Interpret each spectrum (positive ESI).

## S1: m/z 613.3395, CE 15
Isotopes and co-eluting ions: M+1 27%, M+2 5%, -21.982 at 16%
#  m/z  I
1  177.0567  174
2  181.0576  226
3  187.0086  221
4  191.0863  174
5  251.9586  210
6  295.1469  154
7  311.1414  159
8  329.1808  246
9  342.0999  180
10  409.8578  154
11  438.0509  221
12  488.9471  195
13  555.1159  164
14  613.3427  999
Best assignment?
Composition C26H54NaO14+; not identified further. Another ion of the same compound would help confirm this. Retention 3.1 min.

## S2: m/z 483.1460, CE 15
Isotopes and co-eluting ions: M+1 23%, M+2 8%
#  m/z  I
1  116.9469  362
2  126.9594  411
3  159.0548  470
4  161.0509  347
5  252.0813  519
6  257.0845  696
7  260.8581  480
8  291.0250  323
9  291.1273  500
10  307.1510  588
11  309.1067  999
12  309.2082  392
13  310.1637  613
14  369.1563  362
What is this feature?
Ion formula probably C20H28NaO12+. A better scan would help confirm this. Retention 3.1 min.

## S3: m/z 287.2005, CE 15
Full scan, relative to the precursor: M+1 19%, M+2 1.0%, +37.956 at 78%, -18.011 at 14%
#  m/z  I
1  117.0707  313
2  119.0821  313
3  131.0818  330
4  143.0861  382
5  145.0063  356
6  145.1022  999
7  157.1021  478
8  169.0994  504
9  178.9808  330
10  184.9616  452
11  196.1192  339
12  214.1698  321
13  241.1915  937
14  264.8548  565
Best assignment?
Composition C19H27O2+; not identified further. Some main peaks are unassigned, so the spectrum may be mixed. Retention 3.1 min.

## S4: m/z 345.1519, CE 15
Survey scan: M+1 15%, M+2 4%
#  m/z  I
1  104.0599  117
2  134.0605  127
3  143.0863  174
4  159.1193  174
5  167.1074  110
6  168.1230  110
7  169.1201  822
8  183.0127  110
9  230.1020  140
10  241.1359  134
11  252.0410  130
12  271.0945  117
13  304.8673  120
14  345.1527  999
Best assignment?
Ion formula probably C14H26NaO8+. A better scan would help confirm this. Retention 3.1 min.

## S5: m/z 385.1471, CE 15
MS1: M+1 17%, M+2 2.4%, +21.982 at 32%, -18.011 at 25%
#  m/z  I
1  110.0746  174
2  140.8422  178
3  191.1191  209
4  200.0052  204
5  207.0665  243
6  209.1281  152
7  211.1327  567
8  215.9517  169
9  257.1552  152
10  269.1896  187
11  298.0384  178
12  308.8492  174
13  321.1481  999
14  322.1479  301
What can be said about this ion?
Ion formula probably C16H26NaO9+. Another ion of the same compound would help confirm this. Some main peaks are unassigned, so the spectrum may be mixed. Retention 3.2 min.

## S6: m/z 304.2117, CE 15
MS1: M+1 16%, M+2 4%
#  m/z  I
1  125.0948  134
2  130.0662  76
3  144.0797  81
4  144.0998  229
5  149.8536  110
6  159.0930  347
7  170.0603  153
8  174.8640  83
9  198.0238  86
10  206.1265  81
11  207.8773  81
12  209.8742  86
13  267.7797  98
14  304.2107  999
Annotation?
Ion formula probably C15H30NO5+. A better scan would help confirm this. Retention 3.2 min.

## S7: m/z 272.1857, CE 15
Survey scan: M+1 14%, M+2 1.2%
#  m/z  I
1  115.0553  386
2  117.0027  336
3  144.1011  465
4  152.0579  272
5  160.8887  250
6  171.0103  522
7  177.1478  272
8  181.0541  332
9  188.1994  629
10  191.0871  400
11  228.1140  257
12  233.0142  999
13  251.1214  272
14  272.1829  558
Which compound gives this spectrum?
No annotation. Retention 3.3 min.

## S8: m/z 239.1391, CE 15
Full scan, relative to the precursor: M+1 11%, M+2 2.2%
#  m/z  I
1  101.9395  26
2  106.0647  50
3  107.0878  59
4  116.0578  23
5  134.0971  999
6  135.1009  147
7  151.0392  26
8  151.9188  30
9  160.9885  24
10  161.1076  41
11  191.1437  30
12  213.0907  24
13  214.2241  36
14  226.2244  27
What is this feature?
Likely formula C12H18N2O3 ([M+H]+, ion C12H19N2O3+). Class: Carboxylic acids and derivatives. Retention 3.4 min.
Assigned peaks: m/z 161.1076 C10H13N2+; m/z 134.0971 C9H12N+; m/z 106.0647 C7H8N+
Chance of each structure for C12H18N2O3 [M+H]+: CC(=O)NC(CCCCn1cccc1)C(=O)O (in silico), p=21%; something else, p=79%

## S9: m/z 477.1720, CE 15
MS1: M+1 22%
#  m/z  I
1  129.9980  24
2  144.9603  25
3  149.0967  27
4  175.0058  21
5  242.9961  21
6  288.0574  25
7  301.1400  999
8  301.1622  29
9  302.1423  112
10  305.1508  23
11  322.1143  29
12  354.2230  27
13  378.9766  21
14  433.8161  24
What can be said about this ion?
[M+Na]+ of C22H30O10; a weak lead is alpha-CEHC glucuronide, Cc1c(C)c2c(c(C)c1OC1OC(C(=O)O)C(O)C(O)C1O)CCC(C)(CCC(=O)O)O2 or something close to it. A better scan would help confirm this. Retention 3.4 min.
Assigned peaks: m/z 301.1400 C16H22NaO4+
Chance of each structure for C22H30O10 [M+Na]+: alpha-CEHC glucuronide, Cc1c(C)c2c(c(C)c1OC1OC(C(=O)O)C(O)C(O)C1O)CCC(C)(CCC(=O)O)O2, p=24%; something else, p=76%

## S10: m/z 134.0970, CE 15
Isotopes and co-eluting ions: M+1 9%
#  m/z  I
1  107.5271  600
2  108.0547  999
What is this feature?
Ion formula probably C9H12N+. A better scan would help confirm this. Some main peaks are unassigned, so the spectrum may be mixed. Retention 3.4 min.

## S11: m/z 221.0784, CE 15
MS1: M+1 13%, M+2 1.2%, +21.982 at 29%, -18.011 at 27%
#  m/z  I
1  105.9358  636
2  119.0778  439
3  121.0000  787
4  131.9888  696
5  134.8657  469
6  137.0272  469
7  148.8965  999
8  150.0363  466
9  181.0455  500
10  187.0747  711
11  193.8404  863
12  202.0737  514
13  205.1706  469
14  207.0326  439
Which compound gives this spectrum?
Ion formula probably C10H14NaO4+. Another ion of the same compound would help confirm this. Some main peaks are unassigned, so the spectrum may be mixed. Retention 3.4 min.

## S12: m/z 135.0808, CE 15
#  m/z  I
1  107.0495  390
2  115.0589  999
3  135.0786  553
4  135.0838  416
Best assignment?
Composition C9H11O+; not identified further. May be an in-source fragment. The spectrum may be mixed. Retention 3.5 min.

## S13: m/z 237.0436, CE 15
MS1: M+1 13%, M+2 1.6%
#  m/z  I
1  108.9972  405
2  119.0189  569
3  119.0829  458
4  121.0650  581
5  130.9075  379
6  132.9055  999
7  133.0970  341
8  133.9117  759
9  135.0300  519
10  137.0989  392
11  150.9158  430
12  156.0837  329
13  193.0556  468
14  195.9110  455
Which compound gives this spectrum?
Unknown. Retention 3.5 min.

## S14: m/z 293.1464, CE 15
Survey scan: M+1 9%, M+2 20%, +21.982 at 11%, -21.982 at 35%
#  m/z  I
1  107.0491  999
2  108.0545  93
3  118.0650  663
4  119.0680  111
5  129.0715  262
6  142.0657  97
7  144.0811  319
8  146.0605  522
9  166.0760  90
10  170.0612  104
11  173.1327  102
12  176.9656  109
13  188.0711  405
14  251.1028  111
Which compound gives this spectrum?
No confident match or formula. Retention 3.5 min.

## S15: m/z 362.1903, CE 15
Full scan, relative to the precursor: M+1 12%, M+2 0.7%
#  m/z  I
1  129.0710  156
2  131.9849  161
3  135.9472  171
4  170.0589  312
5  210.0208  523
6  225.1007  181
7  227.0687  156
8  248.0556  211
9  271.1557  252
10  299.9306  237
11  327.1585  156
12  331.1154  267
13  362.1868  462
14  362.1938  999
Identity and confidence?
Low-mass fragments fit 129.0710 C10H9+. Retention 3.6 min.

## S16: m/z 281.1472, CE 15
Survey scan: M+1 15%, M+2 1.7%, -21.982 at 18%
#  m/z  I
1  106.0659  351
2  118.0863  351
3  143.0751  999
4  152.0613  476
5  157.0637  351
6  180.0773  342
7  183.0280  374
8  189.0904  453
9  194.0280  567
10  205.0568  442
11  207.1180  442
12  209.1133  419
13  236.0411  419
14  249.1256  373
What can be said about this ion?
Ion formula probably C12H22N2NaO4+. Another ion of the same compound would help confirm this. Retention 3.6 min.

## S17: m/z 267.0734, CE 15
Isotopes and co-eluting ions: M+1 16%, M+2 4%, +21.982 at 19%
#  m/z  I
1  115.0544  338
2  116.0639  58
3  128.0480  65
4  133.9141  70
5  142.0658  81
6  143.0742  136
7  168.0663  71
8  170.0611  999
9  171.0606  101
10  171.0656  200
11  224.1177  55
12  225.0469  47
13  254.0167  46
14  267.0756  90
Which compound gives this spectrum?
Ion formula probably C13H12N2NaO3+. A better scan would help confirm this. Retention 3.6 min.
Assigned peaks: m/z 267.0756 C13H12N2NaO3+ precursor; m/z 170.0611 C11H8NO+; m/z 168.0663 C8H10NO3+; m/z 142.0658 C10H8N+; m/z 128.0480 C7H7NNa+; m/z 115.0544 C9H7+
Chance of each structure for C13H12N2O3 [M+Na]+: 2-[3-(1H-indol-2-yl)prop-2-enoylamino]acetic acid, O=C(O)CNC(=O)C=Cc1cc2ccccc2[nH]1, p=11%; Indolyl-3-acryloylglycine, O=C(O)CNC(=O)C=Cc1c[nH]c2ccccc12, p=4%; something else, p=85%

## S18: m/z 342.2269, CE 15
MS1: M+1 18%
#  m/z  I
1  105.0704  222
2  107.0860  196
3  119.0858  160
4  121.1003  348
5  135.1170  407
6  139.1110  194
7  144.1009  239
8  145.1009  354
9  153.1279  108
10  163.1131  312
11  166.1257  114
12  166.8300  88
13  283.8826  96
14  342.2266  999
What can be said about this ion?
Ion formula probably C18H32NO5+. A better scan would help confirm this. Retention 3.6 min.
Assigned peaks: m/z 342.2266 C18H32NO5+ precursor; m/z 163.1131 C11H15O+; m/z 153.1279 C10H17O+; m/z 145.1009 C11H13+; m/z 144.1009 C7H14NO2+; m/z 139.1110 C9H15O+; m/z 135.1170 C10H15+; m/z 121.1003 C9H13+; m/z 119.0858 C9H11+; m/z 107.0860 C8H11+; m/z 105.0704 C8H9+

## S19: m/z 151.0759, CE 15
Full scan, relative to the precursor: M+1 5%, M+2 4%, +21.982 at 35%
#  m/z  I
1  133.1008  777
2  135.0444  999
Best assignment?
Likely formula C9H10O2 ([M+H]+, ion C9H11O2+). A better scan would help confirm this. Retention 3.7 min.
Assigned peaks: m/z 135.0444 C8H7O2+
Chance of each structure for C9H10O2 [M+H]+: 4-Allylpyrocatechol, C=CCc1ccc(O)c(O)c1, p=39%; 4-vinyl-3-methoxyphenol, C=Cc1ccc(O)cc1OC, p=4%; 4-ethenoxy-2-methylphenol, C=COc1ccc(O)c(C)c1, p=3%; something else, p=54%

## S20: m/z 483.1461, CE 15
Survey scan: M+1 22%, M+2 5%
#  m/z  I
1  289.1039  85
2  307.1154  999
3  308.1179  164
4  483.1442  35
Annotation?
Ion formula probably C20H28NaO12+. Retention 3.7 min.
Assigned peaks: m/z 483.1442 C20H28NaO12+ precursor; m/z 307.1154 C14H20NaO6+; m/z 289.1039 C14H18NaO5+

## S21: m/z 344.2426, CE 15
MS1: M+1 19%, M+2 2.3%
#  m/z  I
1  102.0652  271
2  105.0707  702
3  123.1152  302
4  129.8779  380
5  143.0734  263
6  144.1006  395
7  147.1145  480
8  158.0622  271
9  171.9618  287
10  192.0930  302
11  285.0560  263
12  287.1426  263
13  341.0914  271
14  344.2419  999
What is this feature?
Low-mass fragments fit 105.0707 C8H9+, 102.0652 C3H8N3O+. Retention 3.7 min.

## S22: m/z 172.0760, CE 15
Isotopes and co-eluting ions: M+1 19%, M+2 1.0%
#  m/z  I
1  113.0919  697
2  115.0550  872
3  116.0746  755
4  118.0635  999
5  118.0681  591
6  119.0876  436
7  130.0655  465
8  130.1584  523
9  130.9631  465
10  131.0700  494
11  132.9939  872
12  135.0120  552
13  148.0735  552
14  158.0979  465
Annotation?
Composition C11H10NO+; not identified further. A better scan would help confirm this. Some main peaks are unassigned, so the spectrum may be mixed. Retention 3.7 min.

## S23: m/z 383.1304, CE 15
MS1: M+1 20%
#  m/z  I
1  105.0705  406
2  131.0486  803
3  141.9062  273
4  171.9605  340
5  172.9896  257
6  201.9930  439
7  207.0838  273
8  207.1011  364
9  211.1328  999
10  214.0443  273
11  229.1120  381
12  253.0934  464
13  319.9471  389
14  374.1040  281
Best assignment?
Ion formula probably C16H24NaO9+. A better scan would help confirm this. Some main peaks are unassigned, so the spectrum may be mixed. Retention 3.8 min.

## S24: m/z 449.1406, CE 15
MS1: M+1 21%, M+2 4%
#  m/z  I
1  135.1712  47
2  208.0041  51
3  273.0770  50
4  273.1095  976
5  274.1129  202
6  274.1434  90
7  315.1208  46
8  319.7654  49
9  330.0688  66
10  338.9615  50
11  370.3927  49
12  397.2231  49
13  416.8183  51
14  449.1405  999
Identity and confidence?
Likely formula C20H26O10 ([M+Na]+, ion C20H26NaO10+). A better scan would help confirm this. Retention 3.8 min.
Assigned peaks: m/z 449.1405 C20H26NaO10+ precursor; m/z 273.1095 C14H18NaO4+; m/z 273.0770 C15H13O5+

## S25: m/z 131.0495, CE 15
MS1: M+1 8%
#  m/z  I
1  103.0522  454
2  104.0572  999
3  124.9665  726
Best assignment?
Ion formula probably C9H7O+. Some main peaks are unassigned, so the spectrum may be mixed. Retention 3.9 min.

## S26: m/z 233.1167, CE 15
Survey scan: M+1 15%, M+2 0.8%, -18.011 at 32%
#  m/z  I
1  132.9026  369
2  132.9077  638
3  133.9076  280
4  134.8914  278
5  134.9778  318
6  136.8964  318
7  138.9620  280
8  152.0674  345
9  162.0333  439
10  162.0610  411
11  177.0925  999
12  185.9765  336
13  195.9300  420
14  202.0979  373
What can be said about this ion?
Ion formula probably C14H17O3+. A better scan would help confirm this. Some main peaks are unassigned, so the spectrum may be mixed. Retention 3.9 min.

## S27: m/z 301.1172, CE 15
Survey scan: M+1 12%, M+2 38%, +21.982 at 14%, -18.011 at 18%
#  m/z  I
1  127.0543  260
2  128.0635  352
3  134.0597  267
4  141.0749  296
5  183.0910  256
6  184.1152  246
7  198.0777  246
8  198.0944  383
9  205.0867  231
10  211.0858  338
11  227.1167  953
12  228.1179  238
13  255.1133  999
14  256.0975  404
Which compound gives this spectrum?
Ion formula probably C16H17N2O4+. A better scan would help confirm this. Retention 4.0 min.
Assigned peaks: m/z 256.0975 C15H14NO3+; m/z 255.1133 C15H15N2O2+; m/z 227.1167 C14H15N2O+; m/z 211.0858 C13H11N2O+; m/z 205.0867 C12H13O3+; m/z 198.0777 C9H12NO4+; m/z 183.0910 C12H11N2+; m/z 134.0597 C8H8NO+; m/z 127.0543 C10H7+

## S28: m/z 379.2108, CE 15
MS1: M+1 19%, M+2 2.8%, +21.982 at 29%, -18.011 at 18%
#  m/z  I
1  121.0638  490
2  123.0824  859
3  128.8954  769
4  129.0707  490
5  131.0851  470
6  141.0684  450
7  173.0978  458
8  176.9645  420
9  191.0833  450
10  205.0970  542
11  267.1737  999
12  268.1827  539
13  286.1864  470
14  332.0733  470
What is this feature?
Ion formula probably C21H31O6+. A better scan would help confirm this. Some main peaks are unassigned, so the spectrum may be mixed. Retention 4.0 min.

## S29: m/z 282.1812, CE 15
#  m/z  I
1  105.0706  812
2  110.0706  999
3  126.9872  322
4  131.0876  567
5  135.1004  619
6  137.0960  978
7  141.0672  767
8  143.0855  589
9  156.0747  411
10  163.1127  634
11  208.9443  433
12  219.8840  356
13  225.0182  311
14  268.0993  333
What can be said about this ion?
Low-mass fragments fit 143.0855 C11H11+, 135.1004 C6H15O3+, 105.0706 C8H9+. Candidate ion formulas, none certain: C14H24N3O3+ 0.11. Retention 4.1 min.

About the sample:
Mass spectrometer: Waters SYNAPT G2-S
